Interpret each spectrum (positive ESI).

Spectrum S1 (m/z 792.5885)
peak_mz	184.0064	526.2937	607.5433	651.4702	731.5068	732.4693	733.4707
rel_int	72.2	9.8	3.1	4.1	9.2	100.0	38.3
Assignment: Tentative composition C46H83NO7P+. Much of the strong signal is not assigned to this ion. Observed at 19.8 min.

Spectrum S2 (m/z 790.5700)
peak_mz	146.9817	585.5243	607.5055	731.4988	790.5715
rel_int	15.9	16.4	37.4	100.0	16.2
assignment	C2H5NaO4P+	C39H69O3+	-	C41H73NaO7P+ (loss of C3H9N)	C44H82NNaO7P+ (precursor)
Assignment: Ion C44H82NNaO7P+, likely [M+Na]+ of C44H82NO7P; structure open. Observed at 19.9 min.

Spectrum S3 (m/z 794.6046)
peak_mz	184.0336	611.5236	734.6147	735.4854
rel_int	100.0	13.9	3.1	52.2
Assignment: Composition C46H85NO7P+; not identified further. A better scan would help confirm this. Much of the strong signal is not assigned to this ion. Observed at 19.9 min.

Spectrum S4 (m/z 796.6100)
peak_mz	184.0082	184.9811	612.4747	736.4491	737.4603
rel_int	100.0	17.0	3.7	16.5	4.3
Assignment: Tentative composition C46H85NO7P+. What was isolated is the M+2 isotope of that ion. Observed at 20.0 min.

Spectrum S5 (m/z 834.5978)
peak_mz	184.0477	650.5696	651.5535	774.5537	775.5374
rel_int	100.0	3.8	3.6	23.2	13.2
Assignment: Tentative composition C48H85NO8P+. A better scan would help confirm this. Observed at 20.0 min.

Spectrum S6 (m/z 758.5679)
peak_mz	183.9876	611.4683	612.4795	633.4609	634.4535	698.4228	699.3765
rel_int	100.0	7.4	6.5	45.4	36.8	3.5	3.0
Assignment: Tentative composition C42H81NO8P+. Observed at 20.0 min.

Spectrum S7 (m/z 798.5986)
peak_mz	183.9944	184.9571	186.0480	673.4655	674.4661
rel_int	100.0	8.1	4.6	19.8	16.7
assignment	-	-	-	C36H68NO8P+•	-
Assignment: Tentative composition C45H85NO8P+. Observed at 20.1 min.

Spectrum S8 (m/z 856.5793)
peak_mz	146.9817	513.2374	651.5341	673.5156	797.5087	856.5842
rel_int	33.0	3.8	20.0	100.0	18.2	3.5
assignment	C2H5NaO4P+	-	C43H71O4+	-	C45H75NaO8P+ (loss of C3H9N)	C48H84NNaO8P+ (precursor)
Assignment: A weak lead: PC 40:6, C48H84NO8P, [M+Na]+. Observed at 20.1 min.

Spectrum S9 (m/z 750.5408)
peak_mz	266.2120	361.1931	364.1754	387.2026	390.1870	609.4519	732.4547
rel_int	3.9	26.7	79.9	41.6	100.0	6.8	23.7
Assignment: Tentative composition C43H77NO7P+. A better scan would help confirm this. Observed at 20.2 min.

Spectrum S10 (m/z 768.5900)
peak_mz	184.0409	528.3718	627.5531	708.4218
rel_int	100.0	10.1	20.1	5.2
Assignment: Tentative composition C44H83NO7P+. A better scan would help confirm this. Observed at 20.4 min.

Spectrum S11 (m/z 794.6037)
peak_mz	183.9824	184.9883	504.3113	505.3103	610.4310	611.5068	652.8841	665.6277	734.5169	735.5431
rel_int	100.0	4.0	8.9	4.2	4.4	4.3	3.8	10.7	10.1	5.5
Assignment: Composition C46H85NO7P+; not identified further. A better scan would help confirm this. Much of the strong signal is not assigned to this ion. Observed at 20.4 min.

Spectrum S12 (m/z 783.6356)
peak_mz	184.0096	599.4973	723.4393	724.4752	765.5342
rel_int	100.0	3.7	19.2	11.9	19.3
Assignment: Composition C45H88N2O6P+; not identified further. A better scan would help confirm this. Much of the strong signal is not assigned to this ion. Observed at 20.6 min.

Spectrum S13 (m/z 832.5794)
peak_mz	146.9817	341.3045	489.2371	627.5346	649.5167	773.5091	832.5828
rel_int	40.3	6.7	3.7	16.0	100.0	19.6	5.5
assignment	C2H5NaO4P+	C21H41O3+	-	C41H71O4+	-	C43H75NaO8P+ (loss of C3H9N)	C46H84NNaO8P+ (precursor)
Assignment: A weak lead: PC 38:4, C46H84NO8P, [M+Na]+. Observed at 20.7 min.

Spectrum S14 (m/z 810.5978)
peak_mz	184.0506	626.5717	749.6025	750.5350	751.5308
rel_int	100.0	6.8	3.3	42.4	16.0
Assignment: Tentative composition C46H85NO8P+. A better scan would help confirm this. Observed at 20.8 min.

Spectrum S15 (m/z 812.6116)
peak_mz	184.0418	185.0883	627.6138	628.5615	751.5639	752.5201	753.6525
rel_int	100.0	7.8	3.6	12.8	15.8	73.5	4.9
assignment	-	-	-	C39H75NNaO3+	-	-	-
Assignment: Tentative composition C44H88NNaO8P+. Class: Glycerophospholipids. A better scan would help confirm this. Observed at 20.9 min.

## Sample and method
Organism: Homo sapiens
Acquired on: LTQ Velos ETD
Material: blood plasma
Method: LC-MS/MS lipidomics positive mode
Clinical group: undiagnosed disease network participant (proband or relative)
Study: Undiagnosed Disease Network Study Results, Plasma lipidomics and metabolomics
